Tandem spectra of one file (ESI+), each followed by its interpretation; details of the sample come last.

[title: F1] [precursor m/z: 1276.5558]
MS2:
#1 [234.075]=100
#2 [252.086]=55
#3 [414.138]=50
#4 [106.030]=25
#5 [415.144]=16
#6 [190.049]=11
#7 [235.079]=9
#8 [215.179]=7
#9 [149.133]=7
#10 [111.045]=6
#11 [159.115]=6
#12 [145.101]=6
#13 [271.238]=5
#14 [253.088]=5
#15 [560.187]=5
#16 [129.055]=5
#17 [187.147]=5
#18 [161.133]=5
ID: Small ions: 149.133 C11H17+, 145.101 C11H13+, 129.055 C6H9O3+. Elutes at 4.0 min.

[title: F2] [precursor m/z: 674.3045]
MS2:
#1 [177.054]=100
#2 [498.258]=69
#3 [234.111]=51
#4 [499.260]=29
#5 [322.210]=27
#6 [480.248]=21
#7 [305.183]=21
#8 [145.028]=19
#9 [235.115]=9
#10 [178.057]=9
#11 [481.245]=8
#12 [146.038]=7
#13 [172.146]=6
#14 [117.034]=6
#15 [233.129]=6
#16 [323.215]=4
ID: Tentatively N(1),N(5),N(10)-triferuloyl spermidine, COc1cc(C=CC(=O)NCCCCN(CCCNC(=O)C=Cc2ccc(O)c(OC)c2)C(=O)C=Cc2ccc(O)c(OC)c2)ccc1O (C37H43N3O9, [M+H]+). Likely class: Cinnamic acids and derivatives. Confidence 0.54. Elutes at 4.0 min.
Annotated peaks: 117.034: C8H5O+; 145.028: C9H5O2+; 177.054: C8H7N3O2+•; 233.129: C13H17N2O2+; 480.248: C24H36N2O8+•; 481.245: C25H37O9+
Structure candidates for C37H43N3O9 [M+H]+, most likely first: N(1),N(5),N(10)-triferuloyl spermidine, COc1cc(C=CC(=O)NCCCCN(CCCNC(=O)C=Cc2ccc(O)c(OC)c2)C(=O)C=Cc2ccc(O)c(OC)c2)ccc1O: 54%; COc1cc(C=CC(=O)C(CCCNCCCN)N(C(=O)C=Cc2ccc(O)c(OC)c2)C(=O)C=Cc2ccc(O)c(OC)c2)ccc1O: 4%; not listed: 42%

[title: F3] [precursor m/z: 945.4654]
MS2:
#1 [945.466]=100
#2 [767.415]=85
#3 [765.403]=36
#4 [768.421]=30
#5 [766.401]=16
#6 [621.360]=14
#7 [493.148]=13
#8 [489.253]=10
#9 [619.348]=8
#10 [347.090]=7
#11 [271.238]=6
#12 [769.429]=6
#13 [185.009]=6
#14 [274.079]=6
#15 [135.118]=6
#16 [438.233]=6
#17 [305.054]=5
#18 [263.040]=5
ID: Ion C44H74NaO20+, likely [M+Na]+ of C44H74O20; structure open. Elutes at 4.0 min.

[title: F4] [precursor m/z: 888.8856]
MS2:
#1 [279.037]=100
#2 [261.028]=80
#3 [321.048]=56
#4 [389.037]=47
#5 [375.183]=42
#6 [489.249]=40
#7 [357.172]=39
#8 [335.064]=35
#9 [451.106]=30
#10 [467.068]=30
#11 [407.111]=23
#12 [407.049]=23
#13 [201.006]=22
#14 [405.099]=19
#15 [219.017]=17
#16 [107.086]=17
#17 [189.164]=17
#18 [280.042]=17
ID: Small ions: 107.086 C8H11+. Elutes at 4.5 min.

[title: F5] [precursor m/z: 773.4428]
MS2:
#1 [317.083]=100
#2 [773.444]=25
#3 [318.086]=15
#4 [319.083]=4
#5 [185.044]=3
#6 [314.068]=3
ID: Ion formula C41H66NaO12+; adduct and structure open. Elutes at 5.1 min.

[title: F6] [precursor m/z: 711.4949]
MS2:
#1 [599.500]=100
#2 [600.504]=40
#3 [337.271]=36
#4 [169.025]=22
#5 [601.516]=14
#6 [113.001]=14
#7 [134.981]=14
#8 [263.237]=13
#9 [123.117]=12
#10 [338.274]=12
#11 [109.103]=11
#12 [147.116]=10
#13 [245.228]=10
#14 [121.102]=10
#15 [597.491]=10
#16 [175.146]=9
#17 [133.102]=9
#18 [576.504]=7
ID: Small ions: 169.025 C6H5N2O4+, 123.117 C9H15+. Elutes at 8.2 min.

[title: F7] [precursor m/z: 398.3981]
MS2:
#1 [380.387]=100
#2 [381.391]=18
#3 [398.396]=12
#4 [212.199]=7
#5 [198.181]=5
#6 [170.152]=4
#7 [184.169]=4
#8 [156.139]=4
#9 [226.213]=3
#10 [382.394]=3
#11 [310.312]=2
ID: Best ion formula, uncertain: C25H52NO2+. Elutes at 8.7 min.

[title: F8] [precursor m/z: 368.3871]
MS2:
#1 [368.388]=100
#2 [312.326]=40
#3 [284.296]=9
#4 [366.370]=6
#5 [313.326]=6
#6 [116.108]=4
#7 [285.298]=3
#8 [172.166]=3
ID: Ion C24H50NO+, likely [M+H]+ of C24H49NO; structure open. Elutes at 9.2 min.

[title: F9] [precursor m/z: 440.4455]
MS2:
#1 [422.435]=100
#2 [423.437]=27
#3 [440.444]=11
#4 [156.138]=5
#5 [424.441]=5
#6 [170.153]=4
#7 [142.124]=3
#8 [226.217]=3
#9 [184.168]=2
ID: Candidate ion formulas, none certain: C28H58NO2+ (37% of fragment height). Top candidate: [M+H]+ of C28H57NO2. Elutes at 9.8 min.

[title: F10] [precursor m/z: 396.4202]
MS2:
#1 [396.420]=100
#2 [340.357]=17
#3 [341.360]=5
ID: Ion C26H54NO+, likely [M+H]+ of C26H53NO; structure open. Confidence 0.93. Elutes at 9.9 min.
Annotated peaks: 340.357: C22H46NO+; 396.420: C26H54NO+ (precursor)
Structure candidates for C26H53NO [M+H]+, most likely first: N-(2-methylpropyl)docosanamide, CCCCCCCCCCCCCCCCCCCCCC(=O)NCC(C)C: 42%; N-butyldocosanamide, CCCCCCCCCCCCCCCCCCCCCC(=O)NCCCC: 15%; not listed: 43%

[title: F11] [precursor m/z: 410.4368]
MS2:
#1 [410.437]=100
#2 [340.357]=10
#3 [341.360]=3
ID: Ion C27H56NO+, likely [M+H]+ of C27H55NO; structure open. Confidence 0.89. Elutes at 10.1 min.
Annotated peaks: 340.357: C22H46NO+; 410.437: C27H56NO+ (precursor)
Structure candidates for C27H55NO [M+H]+, most likely first: N-[(2R)-2-methylbutyl]docosanamide, CCCCCCCCCCCCCCCCCCCCCC(=O)NCC(C)CC: 14%; N-pentyldocosanamide, CCCCCCCCCCCCCCCCCCCCCC(=O)NCCCCC: 8%; CCCCCCCCCCCCCCCCCCCCCC(=O)NCCC(C)C (in silico): 4%; not listed: 74%

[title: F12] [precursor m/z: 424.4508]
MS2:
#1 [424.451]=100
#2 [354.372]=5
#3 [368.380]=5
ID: Best ion formula, uncertain: C28H58NO+. A better scan would help confirm this. Elutes at 10.6 min.

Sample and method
Source: Capsicum annuum
MS platform: maXis
Study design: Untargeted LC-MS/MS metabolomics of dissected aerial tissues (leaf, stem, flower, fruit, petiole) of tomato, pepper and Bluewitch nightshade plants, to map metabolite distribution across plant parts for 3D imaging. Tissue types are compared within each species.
Sample: material: flower; method: maXis QTOF, C18, positive mode
Data set: 3D Nightshade MaXis
Keywords: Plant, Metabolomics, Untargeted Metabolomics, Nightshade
